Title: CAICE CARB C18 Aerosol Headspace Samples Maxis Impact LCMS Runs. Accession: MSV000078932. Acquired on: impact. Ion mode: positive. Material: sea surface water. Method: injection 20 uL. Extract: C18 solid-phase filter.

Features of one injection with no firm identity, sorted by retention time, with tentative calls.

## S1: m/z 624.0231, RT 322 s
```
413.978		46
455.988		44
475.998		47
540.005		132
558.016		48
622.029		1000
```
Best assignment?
Likely inorganic or metal-containing ion. A better scan would help confirm this. Confidence 0.55.

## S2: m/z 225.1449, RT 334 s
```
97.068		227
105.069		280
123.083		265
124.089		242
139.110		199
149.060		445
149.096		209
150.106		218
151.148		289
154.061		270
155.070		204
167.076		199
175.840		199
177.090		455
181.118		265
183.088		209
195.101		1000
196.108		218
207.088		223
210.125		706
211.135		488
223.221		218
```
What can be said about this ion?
Tentative composition C13H21O3+. A better scan would help confirm this. Confidence 0.80.
Fragment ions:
  105.069: C8H9+
  149.096: C10H13O+
  151.148: C11H19+
  155.070: C8H11O3+
  177.090: C11H13O2+
  195.101: C11H15O3+
  211.135: C12H19O3+

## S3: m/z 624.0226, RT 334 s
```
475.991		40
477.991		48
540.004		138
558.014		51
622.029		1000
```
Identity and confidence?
Likely inorganic or metal-containing ion. A better scan would help confirm this. Confidence 0.62.

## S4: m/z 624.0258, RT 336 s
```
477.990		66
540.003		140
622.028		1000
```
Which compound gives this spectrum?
Likely inorganic or metal-containing ion. A better scan would help confirm this. Confidence 0.62.

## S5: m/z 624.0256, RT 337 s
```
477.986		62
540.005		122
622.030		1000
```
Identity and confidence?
Likely inorganic or metal-containing ion. A better scan would help confirm this. Confidence 0.57.

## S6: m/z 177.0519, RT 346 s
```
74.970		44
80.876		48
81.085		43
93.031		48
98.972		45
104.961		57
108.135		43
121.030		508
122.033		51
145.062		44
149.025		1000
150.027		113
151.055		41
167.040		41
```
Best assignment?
Ion formula C10H9O3+; adduct and structure open. A better scan would help confirm this. Confidence 0.92.
Fragment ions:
  121.030: C7H5O2+
  149.025: C8H5O3+
Structure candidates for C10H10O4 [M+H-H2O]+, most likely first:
  Monoethyl phthalate, CCOC(=O)c1ccccc1C(=O)O: 29%
  other: 71%

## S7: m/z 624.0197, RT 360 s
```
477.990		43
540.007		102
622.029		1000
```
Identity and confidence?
Likely inorganic or metal-containing ion. A better scan would help confirm this. Confidence 0.77.

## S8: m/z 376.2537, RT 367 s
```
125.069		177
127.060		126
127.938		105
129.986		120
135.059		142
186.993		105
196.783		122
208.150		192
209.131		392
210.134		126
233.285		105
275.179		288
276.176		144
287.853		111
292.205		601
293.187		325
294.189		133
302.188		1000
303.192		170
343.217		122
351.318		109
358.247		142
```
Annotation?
Tentative composition C21H34N3O3+. A better scan would help confirm this.

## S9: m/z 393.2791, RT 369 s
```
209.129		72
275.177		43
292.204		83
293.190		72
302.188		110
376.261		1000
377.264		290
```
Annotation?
[M+NH4]+ of C21H33N3O3; best candidate, uncertain: CC(C)(C)C(=O)Nc1cc(NC(=O)C(C)(C)C)cc(NC(=O)C(C)(C)C)c1. Confidence 0.67.
Fragment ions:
  209.129: C11H17N2O2+
  275.177: C16H23N2O2+
  292.204: C16H26N3O2+
  376.261: C21H34N3O3+
Structure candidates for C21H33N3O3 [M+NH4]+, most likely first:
  CC(C)(C)C(=O)Nc1cc(NC(=O)C(C)(C)C)cc(NC(=O)C(C)(C)C)c1: 67%
  N-[3,5-bis(2-methylbutanoylamino)phenyl]-2-methylbutanamide, CCC(C)C(=O)Nc1cc(NC(=O)C(C)CC)cc(NC(=O)C(C)CC)c1: 5%
  other: 28%

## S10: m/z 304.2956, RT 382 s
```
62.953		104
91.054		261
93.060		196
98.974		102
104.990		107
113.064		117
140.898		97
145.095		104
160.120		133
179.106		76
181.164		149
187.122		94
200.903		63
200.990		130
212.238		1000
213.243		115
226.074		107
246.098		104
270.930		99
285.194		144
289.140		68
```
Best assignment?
Tentative composition C21H38N+.

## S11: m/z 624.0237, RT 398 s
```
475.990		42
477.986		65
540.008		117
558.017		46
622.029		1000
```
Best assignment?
Likely inorganic or metal-containing ion. A better scan would help confirm this. Confidence 0.53.

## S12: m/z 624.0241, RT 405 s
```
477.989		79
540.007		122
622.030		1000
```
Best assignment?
Likely inorganic or metal-containing ion. A better scan would help confirm this. Confidence 0.71.

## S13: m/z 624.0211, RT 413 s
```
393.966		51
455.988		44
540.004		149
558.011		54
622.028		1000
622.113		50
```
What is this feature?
Likely inorganic or metal-containing ion. A better scan would help confirm this. Confidence 0.70.

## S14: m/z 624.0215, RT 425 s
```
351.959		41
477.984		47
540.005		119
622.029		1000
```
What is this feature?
Likely inorganic or metal-containing ion. A better scan would help confirm this. Confidence 0.69.

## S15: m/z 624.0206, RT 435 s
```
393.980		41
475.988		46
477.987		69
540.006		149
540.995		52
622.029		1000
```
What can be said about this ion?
Likely inorganic or metal-containing ion. Confidence 0.80.

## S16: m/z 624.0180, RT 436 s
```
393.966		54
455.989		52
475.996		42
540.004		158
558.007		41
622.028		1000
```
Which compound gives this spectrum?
Likely inorganic or metal-containing ion. A better scan would help confirm this. Confidence 0.78.

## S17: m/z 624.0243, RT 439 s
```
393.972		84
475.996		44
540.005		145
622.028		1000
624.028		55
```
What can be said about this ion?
Likely inorganic or metal-containing ion. A better scan would help confirm this. Confidence 0.77.

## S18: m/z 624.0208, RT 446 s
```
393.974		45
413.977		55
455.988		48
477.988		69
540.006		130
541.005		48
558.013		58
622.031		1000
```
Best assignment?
Likely inorganic or metal-containing ion. A better scan would help confirm this. Confidence 0.78.

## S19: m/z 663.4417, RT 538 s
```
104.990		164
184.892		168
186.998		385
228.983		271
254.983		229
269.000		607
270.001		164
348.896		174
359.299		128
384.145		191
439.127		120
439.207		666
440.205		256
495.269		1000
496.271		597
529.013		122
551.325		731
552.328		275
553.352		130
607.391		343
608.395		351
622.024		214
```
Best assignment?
Unassigned.

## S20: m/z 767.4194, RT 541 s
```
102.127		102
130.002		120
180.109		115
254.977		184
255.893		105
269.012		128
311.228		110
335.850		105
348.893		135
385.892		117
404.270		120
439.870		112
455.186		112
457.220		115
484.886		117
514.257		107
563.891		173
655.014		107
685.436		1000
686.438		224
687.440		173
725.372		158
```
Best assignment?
Precursor loses C3H6 to 725.372. Low-mass fragments fit 102.127 C6H16N+.

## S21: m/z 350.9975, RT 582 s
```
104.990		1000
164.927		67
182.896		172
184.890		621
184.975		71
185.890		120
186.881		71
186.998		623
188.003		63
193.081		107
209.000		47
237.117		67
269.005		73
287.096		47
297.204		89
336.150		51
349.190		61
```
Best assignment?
Probably not a sample metabolite as such: salt cluster ion, C8H12O8Na5+. A better scan would help confirm this. Confidence 0.88.

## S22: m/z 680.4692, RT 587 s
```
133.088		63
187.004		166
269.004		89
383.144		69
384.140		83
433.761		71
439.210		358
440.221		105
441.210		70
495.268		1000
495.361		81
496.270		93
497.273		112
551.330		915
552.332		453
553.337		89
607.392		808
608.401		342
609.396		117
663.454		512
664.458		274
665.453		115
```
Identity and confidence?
[M+NH4]+ of C42H63O4P; best candidate, uncertain: Tris(2,4-di-tert-butylphenyl)phosphate, CC(C)(C)c1ccc(OP(=O)(Oc2ccc(C(C)(C)C)cc2C(C)(C)C)Oc2ccc(C(C)(C)C)cc2C(C)(C)C)c(C(C)(C)C)c1. Confidence 0.69.
Fragment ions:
  383.144: C22H24O4P+
  384.140: C21H23NO4P+
  495.268: C30H40O4P+
  495.361: C29H52O4P+
  551.330: C34H48O4P+
  607.392: C38H56O4P+
  663.454: C42H64O4P+
Structure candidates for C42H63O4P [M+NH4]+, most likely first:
  Tris(2,4-di-tert-butylphenyl)phosphate, CC(C)(C)c1ccc(OP(=O)(Oc2ccc(C(C)(C)C)cc2C(C)(C)C)Oc2ccc(C(C)(C)C)cc2C(C)(C)C)c(C(C)(C)C)c1: 69%
  other: 31%
